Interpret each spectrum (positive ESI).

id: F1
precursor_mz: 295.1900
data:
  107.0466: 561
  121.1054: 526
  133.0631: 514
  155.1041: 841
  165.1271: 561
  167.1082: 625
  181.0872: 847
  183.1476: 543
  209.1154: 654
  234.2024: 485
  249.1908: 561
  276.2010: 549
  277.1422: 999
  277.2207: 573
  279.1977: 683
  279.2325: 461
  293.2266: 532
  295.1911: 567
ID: Ion formula probably C17H27O4+. The call may need more than this one scan. Much of the strong signal is not assigned to this ion. Elutes at 4.8 min.

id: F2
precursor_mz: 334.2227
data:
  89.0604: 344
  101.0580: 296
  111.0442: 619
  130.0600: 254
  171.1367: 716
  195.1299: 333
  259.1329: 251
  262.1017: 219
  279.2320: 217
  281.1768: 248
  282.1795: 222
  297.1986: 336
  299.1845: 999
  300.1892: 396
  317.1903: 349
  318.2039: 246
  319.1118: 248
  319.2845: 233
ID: Ion formula probably C16H32NO6+. Another ion of the same compound would help confirm this. Much of the strong signal is not assigned to this ion. Elutes at 4.9 min.

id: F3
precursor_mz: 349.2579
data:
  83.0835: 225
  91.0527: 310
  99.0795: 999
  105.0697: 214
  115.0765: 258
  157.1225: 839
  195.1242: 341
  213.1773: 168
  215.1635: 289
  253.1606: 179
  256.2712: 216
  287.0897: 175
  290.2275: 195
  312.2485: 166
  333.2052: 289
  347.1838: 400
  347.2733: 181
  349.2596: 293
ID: Ion formula probably C18H37O6+. Another ion of the same compound would help confirm this. Elutes at 4.9 min.

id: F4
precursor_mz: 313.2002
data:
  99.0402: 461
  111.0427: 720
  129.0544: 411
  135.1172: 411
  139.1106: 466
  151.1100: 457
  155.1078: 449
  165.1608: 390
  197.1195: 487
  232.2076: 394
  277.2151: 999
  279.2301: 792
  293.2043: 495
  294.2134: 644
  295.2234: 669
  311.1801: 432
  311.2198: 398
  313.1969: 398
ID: Ion formula probably C17H29O5+. Another ion of the same compound would help confirm this. Much of the strong signal is not assigned to this ion. Elutes at 5.2 min.

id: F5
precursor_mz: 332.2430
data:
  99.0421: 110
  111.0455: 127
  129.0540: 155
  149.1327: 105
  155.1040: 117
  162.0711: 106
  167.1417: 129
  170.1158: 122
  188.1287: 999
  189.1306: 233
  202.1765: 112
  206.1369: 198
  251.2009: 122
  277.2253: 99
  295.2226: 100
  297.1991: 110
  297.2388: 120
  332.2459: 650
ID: Fragments with one fitting formula: 149.1327 C11H17+. Ranked ion formulas (unconfirmed): C17H34NO5+ 0.14. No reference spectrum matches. Elutes at 5.2 min.

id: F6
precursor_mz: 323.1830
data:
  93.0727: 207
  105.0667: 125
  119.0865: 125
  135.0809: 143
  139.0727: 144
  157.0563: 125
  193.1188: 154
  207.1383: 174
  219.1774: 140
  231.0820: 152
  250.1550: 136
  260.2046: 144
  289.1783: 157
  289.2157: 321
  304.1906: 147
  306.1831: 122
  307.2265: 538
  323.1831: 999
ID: Ion formula probably C16H28NaO5+. Another ion of the same compound would help confirm this. Elutes at 5.3 min.

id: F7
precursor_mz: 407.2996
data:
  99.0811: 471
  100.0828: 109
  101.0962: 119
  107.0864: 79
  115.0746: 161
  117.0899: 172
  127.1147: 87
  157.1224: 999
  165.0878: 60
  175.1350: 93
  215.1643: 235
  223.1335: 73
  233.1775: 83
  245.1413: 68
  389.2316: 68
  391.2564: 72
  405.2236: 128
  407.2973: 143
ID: C21H43O7+; most likely C21H42O7 as [M+H]+. No structure assigned. A better scan would help confirm this. Elutes at 5.3 min.
Candidates for C21H42O7 [M+H]+, with the chance of each: C=CCOCC(C)OCC(C)OCC(C)OCC(C)OCC(C)OCC(C)O, p=41%; something else, p=59%
Assigned peaks: m/z 407.2973 precursor; m/z 223.1335 C13H19O3+ loss of C8H24O4; m/z 215.1643 C12H23O3+ loss of C9H20O4; m/z 157.1224 C9H17O2+; m/z 115.0746 C6H11O2+; m/z 107.0864 C8H11+; m/z 101.0962 C6H13O+; m/z 99.0811 C6H11O+

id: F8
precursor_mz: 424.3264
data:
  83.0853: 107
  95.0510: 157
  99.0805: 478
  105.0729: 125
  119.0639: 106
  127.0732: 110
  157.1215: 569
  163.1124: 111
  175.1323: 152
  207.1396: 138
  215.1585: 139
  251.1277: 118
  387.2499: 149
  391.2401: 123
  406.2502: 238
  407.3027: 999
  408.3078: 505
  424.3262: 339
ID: C21H46NO7+; most likely C21H42O7 as [M+NH4]+. No structure assigned. A better scan would help confirm this. Elutes at 5.3 min.
Candidates for C21H42O7 [M+NH4]+, with the chance of each: C=CCOCC(C)OCC(C)OCC(C)OCC(C)OCC(C)OCC(C)O, p=44%; 1,5,9,13,17,21,25-heptaoxacyclooctacosane, C1COCCCOCCCOCCCOCCCOCCCOCCCOC1, p=3%; something else, p=53%
Assigned peaks: m/z 424.3262 precursor; m/z 407.3027 C21H43O7+ loss of NH3; m/z 175.1323 C9H19O3+; m/z 163.1124 C11H15O+; m/z 157.1215 C9H17O2+; m/z 99.0805 C6H11O+; m/z 83.0853 C6H11+

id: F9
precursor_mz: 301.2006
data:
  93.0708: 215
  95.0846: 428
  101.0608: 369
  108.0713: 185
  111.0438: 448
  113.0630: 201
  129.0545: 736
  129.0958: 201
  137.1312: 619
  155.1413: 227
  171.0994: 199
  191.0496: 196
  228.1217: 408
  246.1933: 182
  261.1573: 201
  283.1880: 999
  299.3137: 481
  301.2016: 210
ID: Ion formula probably C16H29O5+. A better scan would help confirm this. Elutes at 5.3 min.

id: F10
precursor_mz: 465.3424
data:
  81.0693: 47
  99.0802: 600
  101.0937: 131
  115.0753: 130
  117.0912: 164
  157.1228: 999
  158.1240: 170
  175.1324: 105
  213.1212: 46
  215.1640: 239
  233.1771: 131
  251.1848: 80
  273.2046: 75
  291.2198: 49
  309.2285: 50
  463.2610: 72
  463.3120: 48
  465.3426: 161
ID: C24H49O8+; most likely C24H48O8 as [M+H]+. No structure assigned. Elutes at 5.6 min.
Candidates for C24H48O8 [M+H]+, with the chance of each: C=CCOCC(C)OCC(C)OCC(C)OCC(C)OCC(C)OCC(C)OCC(C)O (in silico), p=16%; CCC(C)(C)C(=O)OCC(C)OCC(C)OCC(C)OCC(C)OCC(C)OCC(C)O, p=3%; something else, p=81%
Assigned peaks: m/z 465.3426 precursor; m/z 309.2285 C15H33O6+ loss of C9H16O2; m/z 273.2046 C15H29O4+ loss of C9H20O4; m/z 251.1848 C12H27O5+; m/z 215.1640 C12H23O3+; m/z 175.1324 C9H19O3+; m/z 157.1228 C9H17O2+; m/z 117.0912 C6H13O2+; m/z 115.0753 C6H11O2+; m/z 99.0802 C6H11O+; m/z 81.0693 C6H9+

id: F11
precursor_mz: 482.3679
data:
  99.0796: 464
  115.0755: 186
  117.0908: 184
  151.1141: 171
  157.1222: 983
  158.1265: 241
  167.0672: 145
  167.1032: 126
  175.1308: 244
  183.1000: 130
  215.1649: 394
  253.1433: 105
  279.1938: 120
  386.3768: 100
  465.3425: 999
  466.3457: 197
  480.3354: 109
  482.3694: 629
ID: Mass differences fit NH3 to 465.3425. Ranked ion formulas (unconfirmed): C28H52NO3S+ 0.37. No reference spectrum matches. Elutes at 5.6 min.

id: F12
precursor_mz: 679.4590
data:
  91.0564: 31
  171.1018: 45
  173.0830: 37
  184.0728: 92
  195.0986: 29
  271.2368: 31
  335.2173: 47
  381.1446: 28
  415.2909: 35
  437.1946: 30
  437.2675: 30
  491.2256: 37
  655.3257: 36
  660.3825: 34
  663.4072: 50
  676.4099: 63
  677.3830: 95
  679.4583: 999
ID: No formula scored well. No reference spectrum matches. Elutes at 5.7 min.

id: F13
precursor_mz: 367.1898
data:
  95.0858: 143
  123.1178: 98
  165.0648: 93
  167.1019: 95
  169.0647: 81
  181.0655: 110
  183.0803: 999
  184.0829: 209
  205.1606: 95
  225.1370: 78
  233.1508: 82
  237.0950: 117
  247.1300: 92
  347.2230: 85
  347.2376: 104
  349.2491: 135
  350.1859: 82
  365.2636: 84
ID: Ion formula probably C23H27O4+. Elutes at 5.8 min.
Assigned peaks: m/z 183.0803 C13H11O+ loss of C10H16O3; m/z 181.0655 C13H9O+ loss of C10H18O3; m/z 169.0647 C12H9O+ loss of C11H18O3; m/z 123.1178 C9H15+; m/z 95.0858 C7H11+

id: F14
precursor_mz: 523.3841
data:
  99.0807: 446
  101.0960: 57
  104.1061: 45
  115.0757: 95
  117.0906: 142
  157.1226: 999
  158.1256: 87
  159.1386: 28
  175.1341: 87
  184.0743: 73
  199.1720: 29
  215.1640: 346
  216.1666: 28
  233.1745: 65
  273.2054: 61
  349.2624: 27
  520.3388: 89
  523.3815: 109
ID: Fragments with one fitting formula: 157.1226 C9H17O2+, 115.0757 C6H11O2+. No formula scored well. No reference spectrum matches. Elutes at 6.0 min.

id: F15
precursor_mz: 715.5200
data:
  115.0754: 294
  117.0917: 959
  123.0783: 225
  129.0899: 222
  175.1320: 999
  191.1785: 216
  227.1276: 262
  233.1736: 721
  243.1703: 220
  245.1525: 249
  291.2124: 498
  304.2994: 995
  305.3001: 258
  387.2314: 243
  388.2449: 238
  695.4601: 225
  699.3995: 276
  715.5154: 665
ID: Ion formula probably C36H75O13+. Elutes at 6.0 min.

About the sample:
Listed for the study as a whole: Homo sapiens, environmental samples
MS platform: maXis
Preparation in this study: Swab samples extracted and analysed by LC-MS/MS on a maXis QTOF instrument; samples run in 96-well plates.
Material: house wall surface
Dataset: Amazon skin and environmental samples
Tags: Amazon, skin, environment
